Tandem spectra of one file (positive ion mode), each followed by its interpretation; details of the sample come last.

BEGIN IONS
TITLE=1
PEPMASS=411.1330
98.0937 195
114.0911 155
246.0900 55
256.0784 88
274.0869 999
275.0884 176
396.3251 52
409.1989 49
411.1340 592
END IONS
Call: Ranked ion formulas (unconfirmed): C17H23N4O6S+, score 0.14. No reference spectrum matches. Eluted at 11.4 min.

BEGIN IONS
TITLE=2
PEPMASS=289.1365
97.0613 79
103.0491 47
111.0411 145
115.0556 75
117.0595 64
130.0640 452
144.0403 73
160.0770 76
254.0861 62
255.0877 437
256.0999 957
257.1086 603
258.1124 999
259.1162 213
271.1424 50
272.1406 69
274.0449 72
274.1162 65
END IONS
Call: Neutral losses: CH4O to 257.1086. Low-mass fragments fit 130.0640 C9H8N+. Often a marker: 130.0640 (indole methylene); isomers are possible. Formula: undetermined. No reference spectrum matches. Eluted at 11.4 min.

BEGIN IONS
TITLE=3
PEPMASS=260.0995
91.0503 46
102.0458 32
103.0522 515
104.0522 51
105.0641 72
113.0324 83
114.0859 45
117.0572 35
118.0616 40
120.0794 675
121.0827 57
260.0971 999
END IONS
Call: Ion formula probably C11H15N3NaO3+. Estimated probability 0.51. Eluted at 11.5 min.
Peak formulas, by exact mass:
- 113.0324: C2H6N2NaO2+
- 120.0794: C8H10N+
- 260.0971: precursor

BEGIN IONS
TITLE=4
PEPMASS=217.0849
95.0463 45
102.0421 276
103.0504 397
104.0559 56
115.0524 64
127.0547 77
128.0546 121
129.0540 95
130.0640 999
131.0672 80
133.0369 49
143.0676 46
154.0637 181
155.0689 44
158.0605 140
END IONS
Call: Low-mass fragments fit 127.0547 C10H7+. Formula: undetermined. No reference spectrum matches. Eluted at 11.6 min.

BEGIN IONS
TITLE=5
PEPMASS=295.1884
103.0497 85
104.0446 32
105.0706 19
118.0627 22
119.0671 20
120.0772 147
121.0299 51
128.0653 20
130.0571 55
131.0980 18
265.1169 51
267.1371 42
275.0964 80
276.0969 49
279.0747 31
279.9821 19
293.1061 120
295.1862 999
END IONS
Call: Formula: undetermined. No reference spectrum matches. Eluted at 11.6 min.

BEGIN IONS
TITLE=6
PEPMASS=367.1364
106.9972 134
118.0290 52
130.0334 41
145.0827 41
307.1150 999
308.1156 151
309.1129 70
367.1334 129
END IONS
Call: Ion formula probably C18H23O8+. The call may need more than this one scan. Estimated probability 0.57. Eluted at 11.7 min.
Peak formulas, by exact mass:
- 106.9972: C2H3O5+
- 307.1150: C16H19O6+ (C2H4O2 lost)
- 367.1334: precursor

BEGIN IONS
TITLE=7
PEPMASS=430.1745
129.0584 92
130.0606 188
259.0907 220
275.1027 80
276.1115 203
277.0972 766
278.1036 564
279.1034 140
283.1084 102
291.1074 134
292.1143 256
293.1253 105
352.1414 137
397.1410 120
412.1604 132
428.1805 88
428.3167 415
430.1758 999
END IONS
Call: Ion formula probably C25H24N3O4+. Estimated probability 0.62. Eluted at 11.7 min.
Peak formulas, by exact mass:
- 130.0606: C4H8N3O2+
- 275.1027: C14H15N2O4+
- 276.1115: C17H14N3O+
- 277.0972: C17H13N2O2+
- 278.1036: C17H14N2O2+•
- 293.1253: C18H17N2O2+
- 352.1414: C23H18N3O+ (C2H6O3 lost)
- 397.1410: C24H19N3O3+•
- 430.1758: precursor

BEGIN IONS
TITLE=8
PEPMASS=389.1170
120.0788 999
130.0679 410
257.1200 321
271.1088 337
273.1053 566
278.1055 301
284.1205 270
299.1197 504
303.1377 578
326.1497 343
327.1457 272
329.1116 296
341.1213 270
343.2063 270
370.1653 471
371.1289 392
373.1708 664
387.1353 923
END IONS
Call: Formula: undetermined. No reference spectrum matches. Eluted at 11.7 min.

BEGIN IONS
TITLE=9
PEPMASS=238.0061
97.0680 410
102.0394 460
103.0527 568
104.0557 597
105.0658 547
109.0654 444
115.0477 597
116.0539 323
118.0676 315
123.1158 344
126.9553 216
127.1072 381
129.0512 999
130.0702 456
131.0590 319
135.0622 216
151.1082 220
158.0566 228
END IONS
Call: Formula: undetermined. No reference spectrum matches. Eluted at 11.7 min.

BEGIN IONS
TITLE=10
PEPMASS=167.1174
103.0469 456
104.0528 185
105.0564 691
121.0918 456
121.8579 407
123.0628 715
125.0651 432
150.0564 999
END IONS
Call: C9H15N2O+; most likely C9H14N2O as [M+H]+. No structure assigned. Some main peaks are unassigned, so the spectrum may be mixed. Eluted at 11.9 min.

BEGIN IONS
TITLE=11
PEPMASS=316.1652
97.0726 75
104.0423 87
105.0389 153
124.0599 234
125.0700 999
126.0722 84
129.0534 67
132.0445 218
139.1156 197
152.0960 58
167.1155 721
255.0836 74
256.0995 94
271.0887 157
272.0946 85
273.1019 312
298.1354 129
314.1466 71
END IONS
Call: Ion formula probably C17H22N3O3+. Eluted at 11.9 min.

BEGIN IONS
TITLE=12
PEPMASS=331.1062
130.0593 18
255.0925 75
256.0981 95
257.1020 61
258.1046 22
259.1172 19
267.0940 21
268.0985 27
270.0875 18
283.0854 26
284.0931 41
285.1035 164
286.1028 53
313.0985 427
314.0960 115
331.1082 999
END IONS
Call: Ranked ion formulas (unconfirmed): C17H16FN2O4+, score 0.48. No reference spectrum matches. Eluted at 12.0 min.

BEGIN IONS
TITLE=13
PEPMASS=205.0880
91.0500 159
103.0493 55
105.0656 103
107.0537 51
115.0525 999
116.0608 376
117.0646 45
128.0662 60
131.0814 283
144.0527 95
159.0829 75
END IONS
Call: Ranked ion formulas (unconfirmed): C9H17O3S+, score 0.19. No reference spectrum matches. Eluted at 12.0 min.

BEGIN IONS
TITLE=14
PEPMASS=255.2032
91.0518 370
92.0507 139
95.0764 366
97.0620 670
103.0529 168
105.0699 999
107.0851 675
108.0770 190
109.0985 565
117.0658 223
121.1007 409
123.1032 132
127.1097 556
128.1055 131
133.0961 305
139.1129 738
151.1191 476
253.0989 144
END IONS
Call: Low-mass fragments fit 133.0961 C5H13N2O2+. Formula: undetermined. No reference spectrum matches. Eluted at 12.0 min.

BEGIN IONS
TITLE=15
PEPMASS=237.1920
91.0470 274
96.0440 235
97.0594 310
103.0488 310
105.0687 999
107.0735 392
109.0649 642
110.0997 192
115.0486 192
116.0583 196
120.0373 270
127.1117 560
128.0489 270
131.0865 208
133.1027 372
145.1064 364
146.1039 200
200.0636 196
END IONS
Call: Low-mass fragments fit 127.1117 C8H15O+. Ranked ion formulas (unconfirmed): C9H25N4O3+, score 0.08. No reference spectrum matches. Eluted at 12.0 min.

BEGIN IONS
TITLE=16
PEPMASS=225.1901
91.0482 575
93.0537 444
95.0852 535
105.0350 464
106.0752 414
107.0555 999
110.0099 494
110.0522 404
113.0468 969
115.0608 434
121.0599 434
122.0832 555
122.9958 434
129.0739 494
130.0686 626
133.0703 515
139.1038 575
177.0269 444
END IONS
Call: Formula: undetermined. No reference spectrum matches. Eluted at 12.1 min.

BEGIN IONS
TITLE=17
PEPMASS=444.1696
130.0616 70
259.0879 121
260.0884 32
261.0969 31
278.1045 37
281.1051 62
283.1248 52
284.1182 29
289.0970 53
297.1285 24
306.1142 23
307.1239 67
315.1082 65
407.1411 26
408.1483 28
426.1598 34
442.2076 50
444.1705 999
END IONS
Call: Neutral losses: 2 H2O to 408.1483. Formula: undetermined. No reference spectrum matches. Eluted at 12.2 min.

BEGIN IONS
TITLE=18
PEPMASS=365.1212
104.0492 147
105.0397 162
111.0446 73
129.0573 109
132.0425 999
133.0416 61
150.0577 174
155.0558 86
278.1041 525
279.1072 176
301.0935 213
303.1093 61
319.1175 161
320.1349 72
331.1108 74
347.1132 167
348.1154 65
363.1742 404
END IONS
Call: Low-mass fragments fit 111.0446 C6H7O2+, 104.0492 C7H6N+. Formula: undetermined. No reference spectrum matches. Eluted at 12.2 min.

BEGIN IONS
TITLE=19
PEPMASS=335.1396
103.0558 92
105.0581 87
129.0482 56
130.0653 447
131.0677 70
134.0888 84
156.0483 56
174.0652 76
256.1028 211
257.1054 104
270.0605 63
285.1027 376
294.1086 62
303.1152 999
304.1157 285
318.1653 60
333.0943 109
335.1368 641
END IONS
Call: C20H19N2O3+; most likely C20H18N2O3 as [M+H]+. No structure assigned. Eluted at 12.2 min.

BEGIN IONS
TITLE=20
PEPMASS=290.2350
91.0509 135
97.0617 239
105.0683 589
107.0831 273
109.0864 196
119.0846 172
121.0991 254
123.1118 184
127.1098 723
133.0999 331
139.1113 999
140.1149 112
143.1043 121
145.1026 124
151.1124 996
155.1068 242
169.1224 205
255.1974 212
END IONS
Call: Neutral losses: H2O + NH3 to 255.1974. Formula: undetermined. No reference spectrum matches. Eluted at 12.3 min.

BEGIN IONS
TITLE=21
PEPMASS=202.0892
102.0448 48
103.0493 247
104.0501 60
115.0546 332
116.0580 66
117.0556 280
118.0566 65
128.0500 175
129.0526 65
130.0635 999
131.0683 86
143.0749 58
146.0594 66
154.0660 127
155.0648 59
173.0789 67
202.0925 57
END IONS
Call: Low-mass fragments fit 103.0493 C3H7N2O2+. Ranked ion formulas (unconfirmed): C9H16NO2S+, score 0.41. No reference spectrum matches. Eluted at 12.3 min.

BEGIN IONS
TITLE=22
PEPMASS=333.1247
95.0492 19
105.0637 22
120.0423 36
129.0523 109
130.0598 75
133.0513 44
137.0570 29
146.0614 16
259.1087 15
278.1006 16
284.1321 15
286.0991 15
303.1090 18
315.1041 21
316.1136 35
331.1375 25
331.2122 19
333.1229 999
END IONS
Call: Formula: undetermined. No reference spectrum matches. Eluted at 12.4 min.

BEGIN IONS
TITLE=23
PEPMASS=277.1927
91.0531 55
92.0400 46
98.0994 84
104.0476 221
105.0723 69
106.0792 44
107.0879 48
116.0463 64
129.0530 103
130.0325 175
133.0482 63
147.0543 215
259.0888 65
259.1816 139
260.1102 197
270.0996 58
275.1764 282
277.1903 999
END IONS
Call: Neutral losses: H2O to 259.1816. Formula: undetermined. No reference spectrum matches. Eluted at 12.4 min.

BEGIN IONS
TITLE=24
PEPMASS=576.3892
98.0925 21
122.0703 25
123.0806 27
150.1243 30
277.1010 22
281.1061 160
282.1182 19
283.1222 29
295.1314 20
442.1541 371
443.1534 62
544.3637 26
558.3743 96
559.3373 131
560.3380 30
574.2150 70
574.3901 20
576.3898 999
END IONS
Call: Neutral losses: H2O to 558.3743. Low-mass fragments fit 123.0806 C8H11O+. Formula: undetermined. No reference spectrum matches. Eluted at 12.5 min.

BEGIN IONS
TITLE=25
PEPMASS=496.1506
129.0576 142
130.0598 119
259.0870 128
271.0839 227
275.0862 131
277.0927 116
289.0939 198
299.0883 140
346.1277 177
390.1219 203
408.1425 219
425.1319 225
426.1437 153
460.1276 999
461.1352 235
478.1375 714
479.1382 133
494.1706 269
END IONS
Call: Neutral losses: H2O to 478.1375, 2 H2O to 460.1276. Ranked ion formulas (unconfirmed): C28H22N3O6+, score 0.23. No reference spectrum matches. Eluted at 12.5 min.

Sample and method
Source: Streptomyces
Acquired on: micrOTOF-Q II
Preparation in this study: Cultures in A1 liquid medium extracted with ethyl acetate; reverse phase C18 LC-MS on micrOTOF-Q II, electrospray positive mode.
Sample: method: C18 reverse phase, ESI positive, micrOTOF-Q II; insecticidal activity class: C; material: bacterial culture extract; medium: A1 liquid medium; setting: deep sea; extract: ethyl acetate
Dataset: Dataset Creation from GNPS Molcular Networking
Keywords: Marine, Bacteria
MassIVE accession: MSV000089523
